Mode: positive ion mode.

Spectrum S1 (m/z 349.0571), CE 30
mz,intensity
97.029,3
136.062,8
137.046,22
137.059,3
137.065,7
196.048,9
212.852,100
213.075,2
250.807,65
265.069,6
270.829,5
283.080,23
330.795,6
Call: Reads as inorganic or metal-containing ion. Estimated probability 0.80. The spectrum may be mixed. RT = 713 s

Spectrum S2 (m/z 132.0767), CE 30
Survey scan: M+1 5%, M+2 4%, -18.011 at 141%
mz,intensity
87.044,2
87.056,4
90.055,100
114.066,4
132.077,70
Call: Tentatively Creatine, CN(CC(=O)O)C(=N)N or a related isomer (C4H9N3O2, [M+H]+). Class: Carboxylic acids and derivatives. Estimated probability 0.53. RT = 708 s.
Assigned peaks: m/z 132.077 C4H10N3O2+ (precursor); m/z 90.055 C3H8NO2+ (CH2N2 lost)
Possible structures for C4H9N3O2 [M+H]+ (probability): Creatine, CN(CC(=O)O)C(=N)N: 43%; not listed: 57%

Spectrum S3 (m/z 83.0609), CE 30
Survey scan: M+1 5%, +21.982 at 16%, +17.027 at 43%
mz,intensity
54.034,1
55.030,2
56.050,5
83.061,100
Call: Best ion formula, uncertain: C4H7N2+. Class: Azoles. Estimated probability 0.83. RT = 711 s.
Assigned peaks: m/z 83.061 C4H7N2+ (precursor); m/z 56.050 C3H6N+ (HCN lost); m/z 55.030 C2H3N2+ (C2H4 lost); m/z 54.034 C3H4N+ (CH3N lost)
Possible structures for C4H6N2 [M+H]+ (probability): Fomepizole, Cc1cn[nH]c1: 32%; 4-methylimidazole, Cc1cnc[nH]1: 12%; 1-Methylimidazole, Cn1ccnc1: 4%; 2-Methylimidazole, Cc1ncc[nH]1: 4%; not listed: 48%

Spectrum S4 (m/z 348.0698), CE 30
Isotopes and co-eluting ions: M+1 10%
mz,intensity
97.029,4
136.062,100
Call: Tentatively adenosine 5'-monophosphate, Nc1ncnc2c1ncn2C1OC(COP(=O)(O)O)C(O)C1O or a related isomer (C10H14N5O7P, [M+H]+). This scan alone may not settle the call. Estimated probability 0.58. RT = 709 s.
Assigned peaks: m/z 136.062 C5H6N5+; m/z 97.029 C5H5O2+
Possible structures for C10H14N5O7P [M+H]+ (probability): adenosine 5'-monophosphate, Nc1ncnc2c1ncn2C1OC(COP(=O)(O)O)C(O)C1O: 40%; 2'-Adenylic acid, Nc1ncnc2c1ncn2C1OC(CO)C(O)C1OP(=O)(O)O: 6%; 3'-AMP, Nc1ncnc2c1ncn2C1OC(CO)C(OP(=O)(O)O)C1O: 5%; Alpha-adenosine monophosphate, Nc1ncnc2ncn(C3OC(COP(=O)(O)O)C(O)C3O)c12: 3%; not listed: 46%

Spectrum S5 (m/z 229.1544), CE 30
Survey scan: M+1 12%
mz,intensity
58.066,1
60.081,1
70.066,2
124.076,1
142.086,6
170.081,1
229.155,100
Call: Likely Tmap, CC(C(=O)N1CCCC1C(=O)[O-])[N+](C)(C)C (C11H21N2O3, [M]+). Class: Carboxylic acids and derivatives. Estimated probability 0.70. RT = 712 s.
Assigned peaks: m/z 229.155 C11H21N2O3+ (precursor); m/z 170.081 C8H12NO3+ (C3H9N lost); m/z 142.086 C7H12NO2+ (C4H9NO lost); m/z 124.076 C7H10NO+ (C4H11NO2 lost); m/z 70.066 C4H8N+ pyrrolinium (proline/pyrrolidine immonium); m/z 60.081 C3H10N+ protonated trimethylamine; m/z 58.066 C3H8N+ (C8H13NO3 lost)
Possible structures for C11H20N2O3 [M]+ (probability): Tmap, CC(C(=O)N1CCCC1C(=O)[O-])[N+](C)(C)C: 70%; not listed: 30%

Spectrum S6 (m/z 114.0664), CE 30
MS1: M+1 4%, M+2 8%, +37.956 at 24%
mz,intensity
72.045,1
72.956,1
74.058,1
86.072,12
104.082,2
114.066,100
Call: [M+H]+ of C4H7N3O; probably Creatinine, CN1CC(=O)NC1=N or a near isomer. Estimated probability 0.71. RT = 712 s.
Assigned peaks: m/z 114.066 C4H8N3O+ (precursor); m/z 86.072 C3H8N3+ (CO lost); m/z 72.045 C3H6NO+ (CH2N2 lost)
Possible structures (probability): Creatinine, CN1CC(=O)NC1=N as [M+H]+: 36%; Creatine, CN(CC(=O)O)C(=N)N as [M+H-H2O]+: 5%; not listed: 59%

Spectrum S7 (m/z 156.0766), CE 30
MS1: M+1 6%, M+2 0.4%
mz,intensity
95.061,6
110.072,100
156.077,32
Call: Tentatively histidine, NC(Cc1c[nH]cn1)C(=O)O or a related isomer (C6H9N3O2, [M+H]+). Class: Carboxylic acids and derivatives. Estimated probability 0.56. RT = 711 s.
Assigned peaks: m/z 156.077 C6H10N3O2+ (precursor); m/z 110.072 C5H8N3+ (CH2O2 lost); m/z 95.061 C5H7N2+ (CH3NO2 lost)
Possible structures for C6H9N3O2 [M+H]+ (probability): histidine, NC(Cc1c[nH]cn1)C(=O)O: 47%; not listed: 53%

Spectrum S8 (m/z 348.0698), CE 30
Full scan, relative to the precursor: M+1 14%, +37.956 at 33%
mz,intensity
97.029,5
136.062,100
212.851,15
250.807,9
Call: Likely adenosine 5'-monophosphate, Nc1ncnc2c1ncn2C1OC(COP(=O)(O)O)C(O)C1O (C10H14N5O7P, [M+H]+). Class: Purine nucleotides. Estimated probability 0.82. RT = 713 s.
Assigned peaks: m/z 136.062 C5H6N5+ protonated adenine; m/z 97.029 C5H5O2+
Possible structures for C10H14N5O7P [M+H]+ (probability): adenosine 5'-monophosphate, Nc1ncnc2c1ncn2C1OC(COP(=O)(O)O)C(O)C1O: 82%; not listed: 18%

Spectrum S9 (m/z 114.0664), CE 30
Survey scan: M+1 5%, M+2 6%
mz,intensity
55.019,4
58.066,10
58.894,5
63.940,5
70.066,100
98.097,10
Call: C4H8N3O+; most likely C4H7N3O as [M+H]+. No structure assigned. RT = 709 s

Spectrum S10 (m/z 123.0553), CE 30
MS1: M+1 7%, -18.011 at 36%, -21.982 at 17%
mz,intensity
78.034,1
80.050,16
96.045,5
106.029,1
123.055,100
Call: [M+H]+ of C6H6N2O; best candidate, uncertain: Nicotinamide, NC(=O)c1cccnc1. Class: Pyridines and derivatives. Estimated probability 0.65. RT = 710 s.
Assigned peaks: m/z 123.055 C6H7N2O+ (precursor); m/z 106.029 C6H4NO+ (NH3 lost); m/z 96.045 C5H6NO+ (HCN lost); m/z 80.050 C5H6N+ (HNCO lost); m/z 78.034 C5H4N+ (CH3NO lost)
Possible structures for C6H6N2O [M+H]+ (probability): Nicotinamide, NC(=O)c1cccnc1: 65%; not listed: 35%

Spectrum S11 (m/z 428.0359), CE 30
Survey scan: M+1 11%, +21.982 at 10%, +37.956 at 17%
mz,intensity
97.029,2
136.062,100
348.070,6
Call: [M+H]+ of C10H15N5O10P2; best candidate, uncertain: Adenosine 5'-diphosphate, Nc1ncnc2c1ncn2C1OC(COP(=O)(O)OP(=O)(O)O)C(O)C1O. Class: Purine nucleotides. Estimated probability 0.69. RT = 710 s.
Assigned peaks: m/z 348.070 C10H15N5O7P+ (HPO3 lost); m/z 136.062 C5H6N5+
Possible structures for C10H15N5O10P2 [M+H]+ (probability): Adenosine 5'-diphosphate, Nc1ncnc2c1ncn2C1OC(COP(=O)(O)OP(=O)(O)O)C(O)C1O: 69%; Adenosine 3',5'-diphosphate, Nc1ncnc2c1ncn2C1OC(COP(=O)(O)O)C(OP(=O)(O)O)C1O: 5%; not listed: 26%

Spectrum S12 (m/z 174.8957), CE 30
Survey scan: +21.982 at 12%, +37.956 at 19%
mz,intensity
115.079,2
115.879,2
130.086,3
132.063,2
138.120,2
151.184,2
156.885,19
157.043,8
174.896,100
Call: Mass differences fit H2O to 156.885. Formula: undetermined. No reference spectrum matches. RT = 712 s

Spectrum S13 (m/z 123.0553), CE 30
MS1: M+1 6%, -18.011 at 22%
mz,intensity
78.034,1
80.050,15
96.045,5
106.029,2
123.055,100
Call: [M+H]+ of C6H6N2O; best candidate, uncertain: Nicotinamide, NC(=O)c1cccnc1. Class: Pyridines and derivatives. Estimated probability 0.65. RT = 713 s.
Assigned peaks: m/z 123.055 C6H7N2O+ (precursor); m/z 106.029 C6H4NO+ (NH3 lost); m/z 96.045 C5H6NO+ (HCN lost); m/z 80.050 C5H6N+ (HNCO lost); m/z 78.034 C5H4N+ (CH3NO lost)
Possible structures for C6H6N2O [M+H]+ (probability): Nicotinamide, NC(=O)c1cccnc1: 65%; not listed: 35%

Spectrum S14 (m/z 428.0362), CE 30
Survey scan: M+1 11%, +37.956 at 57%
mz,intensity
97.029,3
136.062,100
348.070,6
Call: [M+H]+ of C10H15N5O10P2; best candidate, uncertain: Adenosine 5'-diphosphate, Nc1ncnc2c1ncn2C1OC(COP(=O)(O)OP(=O)(O)O)C(O)C1O. Class: Purine nucleotides. Estimated probability 0.69. RT = 714 s.
Assigned peaks: m/z 348.070 C10H15N5O7P+ (HPO3 lost); m/z 136.062 C5H6N5+
Possible structures for C10H15N5O10P2 [M+H]+ (probability): Adenosine 5'-diphosphate, Nc1ncnc2c1ncn2C1OC(COP(=O)(O)OP(=O)(O)O)C(O)C1O: 69%; Adenosine 3',5'-diphosphate, Nc1ncnc2c1ncn2C1OC(COP(=O)(O)O)C(OP(=O)(O)O)C1O: 5%; not listed: 26%

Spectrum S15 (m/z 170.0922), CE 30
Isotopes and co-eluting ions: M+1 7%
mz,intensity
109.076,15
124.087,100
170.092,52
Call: [M+H]+ of C7H11N3O2; best candidate, uncertain: 1-Methyl-L-histidine, Cn1cnc(CC(N)C(=O)O)c1. Class: Carboxylic acids and derivatives. Estimated probability 0.60. RT = 709 s.
Assigned peaks: m/z 170.092 C7H12N3O2+ (precursor); m/z 124.087 C6H10N3+ (CH2O2 lost); m/z 109.076 C6H9N2+ (CH3NO2 lost)
Possible structures for C7H11N3O2 [M+H]+ (probability): 1-Methyl-L-histidine, Cn1cnc(CC(N)C(=O)O)c1: 60%; 3-methylhistidine, Cn1cncc1CC(N)C(=O)O: 4%; not listed: 36%

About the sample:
Organism: Mus musculus
Acquired on: Thermo Q Exactive HF-X Orbitrap
This injection: genotype: hepatic Pptc7 knockout; extract: acetonitrile/methanol/water 4/4/2; treatment: fasting 18 h; method: HILIC positive mode; material: Liver
Project: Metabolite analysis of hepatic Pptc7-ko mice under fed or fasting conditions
